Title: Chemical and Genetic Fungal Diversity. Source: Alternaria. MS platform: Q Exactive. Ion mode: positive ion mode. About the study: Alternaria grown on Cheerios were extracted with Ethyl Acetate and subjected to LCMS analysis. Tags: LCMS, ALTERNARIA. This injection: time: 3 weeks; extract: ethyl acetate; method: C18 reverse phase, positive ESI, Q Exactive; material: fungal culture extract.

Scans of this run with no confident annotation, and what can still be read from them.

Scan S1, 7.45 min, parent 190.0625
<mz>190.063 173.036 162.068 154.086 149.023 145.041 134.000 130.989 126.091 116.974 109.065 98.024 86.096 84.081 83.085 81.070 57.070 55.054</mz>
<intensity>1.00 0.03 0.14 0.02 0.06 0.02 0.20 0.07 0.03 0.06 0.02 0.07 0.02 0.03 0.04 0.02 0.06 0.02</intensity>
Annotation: Precursor loses NH3 to 173.036, CO to 162.068, C4H8 to 134.000, C3H9N to 130.989. Fragment formulas: 162.068 C7H13ClNO+, 134.000 C4H5ClNO2+, 130.989 C5H4ClO2+, 116.974 C4H2ClO2+, 98.024 C4H4NO2+, 57.070 C4H9+. C8H13ClNO2+; most likely C8H12ClNO2 as [M+H]+. No structure assigned. (p = 0.77)

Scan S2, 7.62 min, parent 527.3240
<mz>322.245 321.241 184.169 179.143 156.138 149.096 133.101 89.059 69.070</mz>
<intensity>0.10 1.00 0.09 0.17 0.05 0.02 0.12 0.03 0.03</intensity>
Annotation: Small ions: 156.138 C9H18NO+, 133.101 C10H13+.

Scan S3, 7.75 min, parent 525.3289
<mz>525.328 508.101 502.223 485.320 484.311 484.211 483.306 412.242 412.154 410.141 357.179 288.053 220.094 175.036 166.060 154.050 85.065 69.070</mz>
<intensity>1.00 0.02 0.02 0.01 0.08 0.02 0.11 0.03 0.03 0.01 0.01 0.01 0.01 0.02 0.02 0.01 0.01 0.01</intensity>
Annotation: Small ions: 154.050 C7H8NO3+, 85.065 C5H9O+, 69.070 C5H9+.

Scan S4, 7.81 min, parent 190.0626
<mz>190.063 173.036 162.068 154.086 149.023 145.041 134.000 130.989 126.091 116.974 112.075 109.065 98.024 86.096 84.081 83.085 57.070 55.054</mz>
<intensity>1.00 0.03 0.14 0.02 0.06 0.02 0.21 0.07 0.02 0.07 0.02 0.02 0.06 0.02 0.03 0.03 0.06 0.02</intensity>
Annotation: Precursor loses NH3 to 173.036, CO to 162.068, C4H8 to 134.000, C3H9N to 130.989. Peaks explained: 162.068 C7H13ClNO+, 134.000 C4H5ClNO2+, 130.989 C5H4ClO2+, 116.974 C4H2ClO2+. C8H13ClNO2+; most likely C8H12ClNO2 as [M+H]+. No structure assigned. (p = 0.78)

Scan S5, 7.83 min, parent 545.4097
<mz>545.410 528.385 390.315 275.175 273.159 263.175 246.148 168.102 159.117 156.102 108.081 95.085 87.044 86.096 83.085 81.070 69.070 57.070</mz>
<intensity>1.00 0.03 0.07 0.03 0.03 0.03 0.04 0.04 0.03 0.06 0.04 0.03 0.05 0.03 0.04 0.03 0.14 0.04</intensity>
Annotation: Precursor loses NH3 to 528.385. Tentative formulas, best first: C36H53N2O2+ (92% of fragment height). If right, neutral C36H52N2O2, [M+H]+. Assuming C36H53N2O2+: peaks explained: 390.315 C28H40N+, 156.102 C8H14NO2+, 69.070 C5H9+.

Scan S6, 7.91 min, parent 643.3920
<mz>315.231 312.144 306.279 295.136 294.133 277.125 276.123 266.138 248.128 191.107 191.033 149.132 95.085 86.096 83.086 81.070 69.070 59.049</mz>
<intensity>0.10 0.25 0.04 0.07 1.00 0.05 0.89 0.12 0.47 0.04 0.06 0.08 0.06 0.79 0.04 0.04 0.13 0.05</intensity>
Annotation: Small ions: 149.132 C11H17+, 86.096 C5H12N+, 69.070 C5H9+. Often a marker: 86.096 (leucine or isoleucine immonium); isomers are possible. Tentative formulas, best first: C31H55N4O10+ (100% of fragment height); C36H55N2O8+ (95% of fragment height).

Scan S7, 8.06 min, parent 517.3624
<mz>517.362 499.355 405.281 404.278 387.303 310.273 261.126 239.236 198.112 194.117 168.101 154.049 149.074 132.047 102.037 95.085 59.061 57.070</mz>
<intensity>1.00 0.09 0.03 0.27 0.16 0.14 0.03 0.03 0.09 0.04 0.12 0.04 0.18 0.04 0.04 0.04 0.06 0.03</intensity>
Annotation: Fragments: 404.278 C24H38NO4+, 387.303 C29H39+. Best ion formula, uncertain: C30H49N2O5+. (p = 0.55)

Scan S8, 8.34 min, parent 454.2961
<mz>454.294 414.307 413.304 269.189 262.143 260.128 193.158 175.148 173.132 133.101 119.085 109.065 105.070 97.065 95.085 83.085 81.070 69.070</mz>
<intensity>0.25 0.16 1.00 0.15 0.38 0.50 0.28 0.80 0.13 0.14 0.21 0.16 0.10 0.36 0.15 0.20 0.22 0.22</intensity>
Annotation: Small ions: 97.065 C6H9O+, 81.070 C6H9+, 69.070 C5H9+.

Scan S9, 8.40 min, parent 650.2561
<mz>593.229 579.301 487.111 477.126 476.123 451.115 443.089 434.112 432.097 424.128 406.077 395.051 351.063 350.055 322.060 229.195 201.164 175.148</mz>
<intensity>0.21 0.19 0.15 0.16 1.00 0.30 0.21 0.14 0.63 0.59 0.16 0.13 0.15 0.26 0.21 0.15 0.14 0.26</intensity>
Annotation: Unknown.

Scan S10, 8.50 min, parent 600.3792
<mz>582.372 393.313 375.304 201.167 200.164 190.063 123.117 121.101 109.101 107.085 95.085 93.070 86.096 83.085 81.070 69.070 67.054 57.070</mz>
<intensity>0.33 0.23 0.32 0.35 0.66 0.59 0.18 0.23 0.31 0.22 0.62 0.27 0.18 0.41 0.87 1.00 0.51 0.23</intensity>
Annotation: Small ions: 95.085 C7H11+, 81.070 C6H9+, 69.070 C5H9+. Tentative formulas, best first: C37H50N3O4+ (90% of fragment height).

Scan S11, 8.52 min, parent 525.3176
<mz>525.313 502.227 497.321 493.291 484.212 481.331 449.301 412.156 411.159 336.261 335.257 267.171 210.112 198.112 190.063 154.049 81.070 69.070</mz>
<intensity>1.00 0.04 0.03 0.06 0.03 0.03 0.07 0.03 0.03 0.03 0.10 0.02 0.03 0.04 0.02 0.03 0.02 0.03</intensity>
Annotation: Precursor loses CH4O to 493.291. Small ions: 81.070 C6H9+, 69.070 C5H9+.

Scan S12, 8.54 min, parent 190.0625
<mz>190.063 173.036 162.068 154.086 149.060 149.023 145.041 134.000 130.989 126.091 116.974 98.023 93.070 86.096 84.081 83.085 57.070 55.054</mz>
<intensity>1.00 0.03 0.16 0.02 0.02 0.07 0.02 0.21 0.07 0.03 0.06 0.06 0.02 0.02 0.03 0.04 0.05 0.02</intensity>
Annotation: Precursor loses NH3 to 173.036, CO to 162.068, C4H8 to 134.000, C3H9N to 130.989. Fragments: 162.068 C7H13ClNO+, 134.000 C4H5ClNO2+, 130.989 C5H4ClO2+, 98.023 C4H4NO2+. C8H13ClNO2+; most likely C8H12ClNO2 as [M+H]+. No structure assigned. (p = 0.77)

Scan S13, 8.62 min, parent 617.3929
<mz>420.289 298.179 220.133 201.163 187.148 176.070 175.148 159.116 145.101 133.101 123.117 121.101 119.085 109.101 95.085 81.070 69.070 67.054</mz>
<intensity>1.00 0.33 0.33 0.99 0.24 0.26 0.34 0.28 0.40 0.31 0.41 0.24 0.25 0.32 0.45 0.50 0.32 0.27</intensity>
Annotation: Small ions: 123.117 C9H15+, 95.085 C7H11+, 81.070 C6H9+. Tentative formulas, best first: C38H53N2O5+ (100% of fragment height).

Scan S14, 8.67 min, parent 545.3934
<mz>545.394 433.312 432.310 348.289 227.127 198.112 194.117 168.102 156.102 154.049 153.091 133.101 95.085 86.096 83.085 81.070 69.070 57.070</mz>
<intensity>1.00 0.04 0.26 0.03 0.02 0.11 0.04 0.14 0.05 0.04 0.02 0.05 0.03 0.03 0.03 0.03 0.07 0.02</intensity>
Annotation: Fragments: 432.310 C26H42NO4+, 198.112 C10H16NO3+, 168.102 C9H14NO2+. Best ion formula, uncertain: C32H53N2O5+. (p = 0.81)

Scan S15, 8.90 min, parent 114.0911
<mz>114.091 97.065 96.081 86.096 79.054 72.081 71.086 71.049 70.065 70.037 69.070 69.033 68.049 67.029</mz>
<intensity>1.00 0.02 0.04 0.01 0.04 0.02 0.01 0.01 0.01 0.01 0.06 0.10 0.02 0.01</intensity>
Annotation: Precursor loses H2O to 96.081, H2O + NH3 to 79.054, CH3NO to 69.070, C2H7N to 69.033. Assigned ions: 96.081 C6H10N+, 79.054 C6H7+, 69.070 C5H9+, 69.033 C4H5O+. [M+H]+ of C6H11NO, probably Caprolactam, OC1=NCCCCC1. (p = 0.76).
Possible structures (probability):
- Caprolactam, OC1=NCCCCC1 as [M+H]+, p=0.76
- Aminocaproic acid, NCCCCCC(=O)O as [M+H-H2O]+, p=0.08
- not listed, p=0.16

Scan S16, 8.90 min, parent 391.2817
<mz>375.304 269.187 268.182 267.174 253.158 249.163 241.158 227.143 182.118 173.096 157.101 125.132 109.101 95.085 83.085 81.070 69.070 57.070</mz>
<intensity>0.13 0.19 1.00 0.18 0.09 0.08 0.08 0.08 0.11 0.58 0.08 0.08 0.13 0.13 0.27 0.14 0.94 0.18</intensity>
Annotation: Small ions: 83.085 C6H11+, 69.070 C5H9+, 57.070 C4H9+.

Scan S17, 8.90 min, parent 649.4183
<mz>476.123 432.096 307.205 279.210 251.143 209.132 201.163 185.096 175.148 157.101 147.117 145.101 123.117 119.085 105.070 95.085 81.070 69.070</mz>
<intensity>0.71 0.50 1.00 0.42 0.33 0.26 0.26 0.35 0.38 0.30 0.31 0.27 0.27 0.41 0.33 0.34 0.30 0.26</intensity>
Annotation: Small ions: 119.085 C9H11+, 105.070 C8H9+, 95.085 C7H11+.

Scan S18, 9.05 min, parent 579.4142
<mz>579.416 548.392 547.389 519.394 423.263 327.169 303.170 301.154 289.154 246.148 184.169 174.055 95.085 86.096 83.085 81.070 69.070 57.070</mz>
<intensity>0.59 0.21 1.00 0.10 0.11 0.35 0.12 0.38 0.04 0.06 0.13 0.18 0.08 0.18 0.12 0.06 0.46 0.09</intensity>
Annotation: Precursor loses CH4O to 547.389. Main product ions: 547.389 C35H51N2O3+, 327.169 C19H23N2O3+, 301.154 C17H21N2O3+, 174.055 C10H8NO2+, 86.096 C5H12N+, 69.070 C5H9+. C36H55N2O4+; most likely C36H54N2O4 as [M+H]+. No structure assigned. (p = 0.74)

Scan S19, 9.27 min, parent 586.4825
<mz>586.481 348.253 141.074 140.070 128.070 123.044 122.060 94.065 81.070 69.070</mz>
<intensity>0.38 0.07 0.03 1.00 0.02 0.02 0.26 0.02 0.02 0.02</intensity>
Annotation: Peaks explained: 348.253 C21H34NO3+, 140.070 C7H10NO2+, 122.060 C7H8NO+. Best ion formula, uncertain: C37H64NO4+. (p = 0.51)

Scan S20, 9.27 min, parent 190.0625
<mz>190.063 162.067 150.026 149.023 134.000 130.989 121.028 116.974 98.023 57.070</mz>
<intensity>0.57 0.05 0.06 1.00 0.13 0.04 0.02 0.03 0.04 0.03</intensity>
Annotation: Precursor loses C4H8 to 134.000. Best ion formula, uncertain: C8H13ClNO2+. This spectrum alone may not be enough to confirm it. (p = 0.82)

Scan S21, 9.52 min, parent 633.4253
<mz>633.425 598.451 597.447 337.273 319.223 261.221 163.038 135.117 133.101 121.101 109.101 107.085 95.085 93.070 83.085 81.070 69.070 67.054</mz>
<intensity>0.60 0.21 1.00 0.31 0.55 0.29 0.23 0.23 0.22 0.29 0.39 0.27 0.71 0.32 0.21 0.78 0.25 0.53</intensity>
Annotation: Small ions: 95.085 C7H11+, 81.070 C6H9+, 67.054 C5H7+.

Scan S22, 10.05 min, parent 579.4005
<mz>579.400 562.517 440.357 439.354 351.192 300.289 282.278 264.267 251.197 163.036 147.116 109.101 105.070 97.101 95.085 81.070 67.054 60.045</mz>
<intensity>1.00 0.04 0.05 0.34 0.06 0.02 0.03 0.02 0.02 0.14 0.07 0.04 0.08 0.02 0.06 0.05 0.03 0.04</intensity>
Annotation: Small ions: 147.116 C11H15+, 105.070 C8H9+, 95.085 C7H11+.

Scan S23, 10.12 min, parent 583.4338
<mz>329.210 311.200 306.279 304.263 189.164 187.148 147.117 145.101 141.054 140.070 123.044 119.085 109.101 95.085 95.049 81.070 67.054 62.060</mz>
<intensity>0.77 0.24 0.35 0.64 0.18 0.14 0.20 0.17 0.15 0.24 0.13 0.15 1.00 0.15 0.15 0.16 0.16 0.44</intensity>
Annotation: Fragments: 329.210 C21H29O3+, 311.200 C21H27O2+, 147.117 C11H15+, 109.101 C8H13+. Best ion formula, uncertain: C37H59O5+. (p = 0.65)

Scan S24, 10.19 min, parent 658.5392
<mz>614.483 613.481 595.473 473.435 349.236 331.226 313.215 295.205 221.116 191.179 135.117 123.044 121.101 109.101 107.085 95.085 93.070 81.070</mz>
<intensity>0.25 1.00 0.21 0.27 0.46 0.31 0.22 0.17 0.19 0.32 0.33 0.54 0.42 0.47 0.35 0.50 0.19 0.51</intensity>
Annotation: Precursor loses C2H7N to 613.481. Main product ions: 613.481 C39H65O5+, 123.044 C7H7O2+, 95.085 C7H11+, 81.070 C6H9+. Best ion formula, uncertain: C41H72NO5+. (p = 0.56)

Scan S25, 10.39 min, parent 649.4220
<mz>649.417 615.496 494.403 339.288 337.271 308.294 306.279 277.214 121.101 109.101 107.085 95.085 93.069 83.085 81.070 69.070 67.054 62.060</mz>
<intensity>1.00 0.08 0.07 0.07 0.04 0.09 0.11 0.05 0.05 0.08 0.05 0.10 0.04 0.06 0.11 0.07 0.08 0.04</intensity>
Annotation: Small ions: 95.085 C7H11+, 81.070 C6H9+, 67.054 C5H7+.
